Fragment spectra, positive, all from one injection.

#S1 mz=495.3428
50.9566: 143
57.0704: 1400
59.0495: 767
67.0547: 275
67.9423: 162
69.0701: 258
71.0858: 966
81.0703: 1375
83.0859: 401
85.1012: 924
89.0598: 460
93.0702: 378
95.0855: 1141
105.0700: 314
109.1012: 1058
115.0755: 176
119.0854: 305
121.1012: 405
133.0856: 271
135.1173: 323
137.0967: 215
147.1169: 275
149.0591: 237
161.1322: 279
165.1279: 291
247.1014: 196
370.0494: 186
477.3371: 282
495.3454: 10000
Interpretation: Best ion formula, uncertain: C30H48NaO4+. This ion alone may not settle the call. It comes off at 516 s.
Peak formulas, by exact mass: 57.0704 C4H9+; 59.0495 C3H7O+; 67.0547 C5H7+; 69.0701 C5H9+; 71.0858 C5H11+; 81.0703 C6H9+; 83.0859 C6H11+; 85.1012 C6H13+; 93.0702 C7H9+; 95.0855 C7H11+; 105.0700 C8H9+; 109.1012 C8H13+; 115.0755 C6H11O2+; 119.0854 C9H11+; 121.1012 C9H13+; 135.1173 C10H15+; 137.0967 C9H13O+; 147.1169 C11H15+; 149.0591 C9H9O2+; 161.1322 C12H17+; 165.1279 C11H17O+; 495.3454 precursor

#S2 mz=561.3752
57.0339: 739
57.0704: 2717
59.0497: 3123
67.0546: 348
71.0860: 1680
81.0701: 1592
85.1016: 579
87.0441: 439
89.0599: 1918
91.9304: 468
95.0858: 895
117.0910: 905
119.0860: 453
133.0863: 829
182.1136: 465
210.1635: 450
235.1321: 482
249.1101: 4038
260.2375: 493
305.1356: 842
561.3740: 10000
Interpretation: Best ion formula, uncertain: C31H54NaO7+. This ion alone may not settle the call. It comes off at 528 s.
Peak formulas, by exact mass: 57.0339 C3H5O+; 57.0704 C4H9+; 59.0497 C3H7O+; 67.0546 C5H7+; 71.0860 C5H11+; 81.0701 C6H9+; 85.1016 C6H13+; 87.0441 C4H7O2+; 95.0858 C7H11+; 117.0910 C6H13O2+; 119.0860 C9H11+; 235.1321 C14H19O3+; 249.1101 C12H18NaO4+; 305.1356 C15H22NaO5+; 561.3740 precursor

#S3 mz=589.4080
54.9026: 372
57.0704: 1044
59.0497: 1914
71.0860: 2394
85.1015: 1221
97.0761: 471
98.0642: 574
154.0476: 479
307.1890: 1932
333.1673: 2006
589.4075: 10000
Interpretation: Fragments with one fitting formula: 97.0761 C5H9N2+, 85.1015 C6H13+, 71.0860 C5H11+, 59.0497 C3H7O+, 57.0704 C4H9+. Ranked ion formulas (unconfirmed): C33H58NaO7+ (81% of fragment height). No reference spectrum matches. It comes off at 549 s.

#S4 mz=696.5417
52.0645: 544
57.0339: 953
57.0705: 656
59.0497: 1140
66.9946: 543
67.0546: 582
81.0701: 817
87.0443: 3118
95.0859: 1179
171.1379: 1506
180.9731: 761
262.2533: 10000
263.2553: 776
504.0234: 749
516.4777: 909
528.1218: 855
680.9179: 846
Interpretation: Best ion formula, uncertain: C40H74NO8+. The call may need more than this one scan. It comes off at 556 s.
Peak formulas, by exact mass: 57.0339 C3H5O+; 57.0705 C4H9+; 59.0497 C3H7O+; 67.0546 C5H7+; 81.0701 C6H9+; 87.0443 C4H7O2+; 95.0859 C7H11+; 171.1379 C10H19O2+; 262.2533 C18H32N+; 516.4777 C34H62NO2+

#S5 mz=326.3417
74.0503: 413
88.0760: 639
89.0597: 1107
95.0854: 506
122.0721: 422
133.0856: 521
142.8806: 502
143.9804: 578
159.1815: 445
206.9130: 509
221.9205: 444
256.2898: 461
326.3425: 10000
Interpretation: Ion formula C21H44NO+; adduct and structure open. A better scan would help confirm this. It comes off at 559 s.

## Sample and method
Source: Homo sapiens
MS platform: Q Exactive
Material: feces
Method: C18 RP-UHPLC Q Exactive positive
Extract: 90% methanol
Swab type: S2
Project: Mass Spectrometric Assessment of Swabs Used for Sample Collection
